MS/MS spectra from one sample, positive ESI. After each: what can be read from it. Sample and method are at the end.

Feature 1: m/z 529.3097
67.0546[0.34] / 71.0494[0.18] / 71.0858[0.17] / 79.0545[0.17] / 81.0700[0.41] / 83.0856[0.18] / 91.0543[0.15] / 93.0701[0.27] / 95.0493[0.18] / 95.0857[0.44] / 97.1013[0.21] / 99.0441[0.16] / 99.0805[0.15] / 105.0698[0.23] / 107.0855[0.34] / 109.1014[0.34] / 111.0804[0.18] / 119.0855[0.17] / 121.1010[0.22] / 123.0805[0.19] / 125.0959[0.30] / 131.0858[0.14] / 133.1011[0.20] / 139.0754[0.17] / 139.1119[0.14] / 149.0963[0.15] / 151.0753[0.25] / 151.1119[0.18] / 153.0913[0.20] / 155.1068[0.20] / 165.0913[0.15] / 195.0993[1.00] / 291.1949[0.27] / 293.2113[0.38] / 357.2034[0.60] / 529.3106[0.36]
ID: By mass alone: 133.1011 C10H13+, 131.0858 C10H11+, 121.1010 C9H13+, 119.0855 C9H11+, 109.1014 C8H13+, 107.0855 C8H11+, 105.0698 C8H9+, 97.1013 C7H13+, 95.0857 C7H11+, 93.0701 C7H9+, 91.0543 C7H7+, 83.0856 C6H11+, 81.0700 C6H9+, 79.0545 C6H7+, 71.0858 C5H11+, 71.0494 C4H7O+, 67.0546 C5H7+. Retention 295 s.

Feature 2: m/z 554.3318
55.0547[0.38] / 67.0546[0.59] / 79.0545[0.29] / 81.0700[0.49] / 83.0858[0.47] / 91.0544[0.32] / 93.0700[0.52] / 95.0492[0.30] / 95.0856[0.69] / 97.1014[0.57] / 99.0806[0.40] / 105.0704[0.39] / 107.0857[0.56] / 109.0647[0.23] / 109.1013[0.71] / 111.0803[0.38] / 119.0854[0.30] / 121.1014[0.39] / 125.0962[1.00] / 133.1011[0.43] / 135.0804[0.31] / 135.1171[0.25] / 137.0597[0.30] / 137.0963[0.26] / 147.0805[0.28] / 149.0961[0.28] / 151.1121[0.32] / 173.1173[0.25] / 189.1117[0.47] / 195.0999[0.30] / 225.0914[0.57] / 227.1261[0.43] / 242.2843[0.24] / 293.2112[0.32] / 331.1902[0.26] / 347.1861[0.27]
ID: Tentative composition C29H48NO9+. Retention 295 s.
Peak assignments: 55.0547 C4H7+; 67.0546 C5H7+; 79.0545 C6H7+; 81.0700 C6H9+; 83.0858 C6H11+; 91.0544 C7H7+; 93.0700 C7H9+; 95.0492 C6H7O+; 95.0856 C7H11+; 97.1014 C7H13+; 99.0806 C6H11O+; 105.0704 C8H9+; 107.0857 C8H11+; 109.0647 C7H9O+; 109.1013 C8H13+; 111.0803 C7H11O+; 119.0854 C9H11+; 121.1014 C9H13+; 125.0962 C8H13O+; 133.1011 C10H13+; 135.0804 C9H11O+; 135.1171 C10H15+; 137.0597 C8H9O2+; 137.0963 C9H13O+; 147.0805 C10H11O+; 149.0961 C10H13O+; 151.1121 C10H15O+; 173.1173 C9H17O3+; 189.1117 C9H17O4+; 225.0914 C15H13O2+; 242.2843 C16H36N+; 293.2112 C18H29O3+; 331.1902 C20H27O4+; 347.1861 C20H27O5+

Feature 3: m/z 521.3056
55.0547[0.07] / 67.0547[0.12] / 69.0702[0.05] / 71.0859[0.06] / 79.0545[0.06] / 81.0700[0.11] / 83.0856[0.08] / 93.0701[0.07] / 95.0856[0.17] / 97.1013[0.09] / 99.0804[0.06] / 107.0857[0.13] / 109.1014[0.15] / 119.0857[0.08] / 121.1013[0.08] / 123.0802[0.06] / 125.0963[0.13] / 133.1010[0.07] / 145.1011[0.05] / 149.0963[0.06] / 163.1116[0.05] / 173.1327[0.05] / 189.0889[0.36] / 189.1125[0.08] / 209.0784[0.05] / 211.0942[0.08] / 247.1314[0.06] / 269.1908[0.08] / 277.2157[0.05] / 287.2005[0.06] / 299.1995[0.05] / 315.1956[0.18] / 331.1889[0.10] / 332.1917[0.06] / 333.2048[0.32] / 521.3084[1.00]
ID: By mass alone: 173.1327 C13H17+, 149.0963 C10H13O+, 145.1011 C11H13+, 133.1010 C10H13+, 121.1013 C9H13+, 119.0857 C9H11+, 109.1014 C8H13+, 107.0857 C8H11+, 97.1013 C7H13+, 95.0856 C7H11+, 93.0701 C7H9+, 83.0856 C6H11+, 81.0700 C6H9+, 79.0545 C6H7+, 71.0859 C5H11+, 69.0702 C5H9+, 67.0547 C5H7+, 55.0547 C4H7+. Retention 295 s.

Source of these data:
Mass spectrometer: Q Exactive
Preparation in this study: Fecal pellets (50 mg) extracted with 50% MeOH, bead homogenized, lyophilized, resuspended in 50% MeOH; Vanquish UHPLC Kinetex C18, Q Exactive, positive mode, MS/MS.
Run details: run type: medium control; material: bedding
Project: ONR RatStudy
Keywords: Sleep Deprivation
